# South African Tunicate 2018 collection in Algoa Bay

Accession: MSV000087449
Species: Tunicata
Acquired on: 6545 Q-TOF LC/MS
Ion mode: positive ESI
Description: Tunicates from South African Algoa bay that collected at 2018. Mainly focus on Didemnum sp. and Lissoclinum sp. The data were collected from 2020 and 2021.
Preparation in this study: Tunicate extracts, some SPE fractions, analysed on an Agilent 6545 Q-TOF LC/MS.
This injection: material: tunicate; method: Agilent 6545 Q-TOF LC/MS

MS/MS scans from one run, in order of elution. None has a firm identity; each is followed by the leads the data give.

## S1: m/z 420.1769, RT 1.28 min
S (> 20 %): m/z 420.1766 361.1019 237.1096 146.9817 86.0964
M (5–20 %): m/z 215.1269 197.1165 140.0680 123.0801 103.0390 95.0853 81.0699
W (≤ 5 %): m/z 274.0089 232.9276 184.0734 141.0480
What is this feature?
[M+Na]+ of C16H32NO8P; a weak lead is CCCCCC(=O)OCC(COP(=O)([O-])OCC[N+](C)(C)C)OC(C)=O or something close to it.
Peak formulas, by exact mass: m/z 420.1766 C16H32NNaO8P+ (precursor); m/z 361.1019 C13H23NaO8P+ (loss of C3H9N); m/z 237.1096 C11H18NaO4+; m/z 215.1269 C11H19O4+; m/z 197.1165 C11H17O3+; m/z 146.9817 C2H5NaO4P+; m/z 140.0680 C5H11NNaO2+; m/z 123.0801 C8H11O+; m/z 103.0390 C4H7O3+; m/z 95.0853 C7H11+; m/z 86.0964 C5H12N+; m/z 81.0699 C6H9+
Possible structures for C16H32NO8P [M+Na]+ (probability): CCCC(=O)OCC(COP(=O)([O-])OCC[N+](C)(C)C)OC(=O)CCC 0.30; CCCCCC(=O)OCC(COP(=O)([O-])OCC[N+](C)(C)C)OC(C)=O 0.19; CCCCCC(=O)OC(COC(C)=O)COP(=O)([O-])OCC[N+](C)(C)C 0.10; none of these 0.41

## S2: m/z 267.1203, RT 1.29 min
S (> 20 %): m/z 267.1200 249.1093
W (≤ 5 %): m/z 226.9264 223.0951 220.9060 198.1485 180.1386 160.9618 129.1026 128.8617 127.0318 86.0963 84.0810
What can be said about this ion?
Tentative formulas, best first: C10H15N6O3+ 0.61. If right, neutral C10H14N6O3, [M+H]+. Assuming C10H15N6O3+: main product ions: 249.1093 C10H13N6O2+, 129.1026 C6H13N2O+, 86.0963 C5H12N+, 84.0810 C5H10N+. Precursor loses H2O to 249.1093.

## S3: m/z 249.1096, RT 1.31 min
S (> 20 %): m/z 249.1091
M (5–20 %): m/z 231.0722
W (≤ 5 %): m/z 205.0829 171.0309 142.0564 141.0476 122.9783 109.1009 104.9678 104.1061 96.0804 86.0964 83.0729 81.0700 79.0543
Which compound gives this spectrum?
By mass alone: 109.1009 C8H13+, 104.1061 C5H14NO+, 96.0804 C6H10N+, 86.0964 C5H12N+, 81.0700 C6H9+, 79.0543 C6H7+.

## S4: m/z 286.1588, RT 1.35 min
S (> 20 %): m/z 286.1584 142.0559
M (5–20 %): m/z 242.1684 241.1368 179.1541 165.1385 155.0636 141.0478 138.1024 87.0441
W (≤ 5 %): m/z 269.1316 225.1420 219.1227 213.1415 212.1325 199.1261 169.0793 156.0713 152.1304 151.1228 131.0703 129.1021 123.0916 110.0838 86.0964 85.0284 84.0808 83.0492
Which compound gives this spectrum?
Tentative formulas, best first: C13H24N3O2S+ 0.71. If right, neutral C13H23N3O2S, [M+H]+. Assuming C13H24N3O2S+: fragment formulas: 269.1316 C13H21N2O2S+, 242.1684 C12H24N3S+, 241.1368 C12H21N2OS+, 225.1420 C12H21N2S+, 199.1261 C10H19N2S+, 179.1541 C11H19N2+, 169.0793 C8H13N2S+, 165.1385 C10H17N2+, 155.0636 C7H11N2S+, 141.0478 C6H9N2S+, 138.1024 C7H12N3+, 123.0916 C7H11N2+, 87.0441 C4H7O2+, 86.0964 C5H12N+, 85.0284 C4H5O2+, 83.0492 C5H7O+. Precursor loses CO2 to 242.1684, CH3NO to 241.1368.

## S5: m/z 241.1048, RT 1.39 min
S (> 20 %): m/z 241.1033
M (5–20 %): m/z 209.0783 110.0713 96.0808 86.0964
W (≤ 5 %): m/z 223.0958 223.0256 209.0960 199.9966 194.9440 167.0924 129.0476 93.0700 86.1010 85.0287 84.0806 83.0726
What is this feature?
Precursor loses CH4O to 209.0783. By mass alone: 96.0808 C6H10N+, 86.0964 C5H12N+, 85.0287 C4H5O2+, 84.0806 C5H10N+.

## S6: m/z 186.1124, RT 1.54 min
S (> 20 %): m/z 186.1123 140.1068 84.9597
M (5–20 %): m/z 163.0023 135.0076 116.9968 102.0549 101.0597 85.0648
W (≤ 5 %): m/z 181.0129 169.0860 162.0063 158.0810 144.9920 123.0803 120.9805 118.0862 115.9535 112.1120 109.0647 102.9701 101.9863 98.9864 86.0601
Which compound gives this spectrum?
Likely formula C9H15NO3 ([M+H]+, ion C9H16NO3+). Likely class: Carboxylic acids and derivatives.
Peak formulas, by exact mass: m/z 186.1123 C9H16NO3+ (precursor); m/z 140.1068 C8H14NO+ (loss of CH2O2); m/z 118.0862 C5H12NO2+ (loss of C4H4O); m/z 112.1120 C7H14N+ (loss of C2H2O3); m/z 102.0549 C4H8NO2+ (loss of C5H8O); m/z 101.0597 C5H9O2+ (loss of C4H7NO); m/z 85.0648 C5H9O+

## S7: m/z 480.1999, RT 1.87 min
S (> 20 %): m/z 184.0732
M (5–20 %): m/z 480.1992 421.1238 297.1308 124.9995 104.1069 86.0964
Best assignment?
By mass alone: 104.1069 C5H14NO+, 86.0964 C5H12N+.

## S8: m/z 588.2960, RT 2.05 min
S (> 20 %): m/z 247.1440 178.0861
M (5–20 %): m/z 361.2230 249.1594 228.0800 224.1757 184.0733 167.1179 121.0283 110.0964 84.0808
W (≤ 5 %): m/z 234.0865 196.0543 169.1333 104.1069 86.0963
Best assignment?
By mass alone: 110.0964 C7H12N+, 84.0808 C5H10N+.
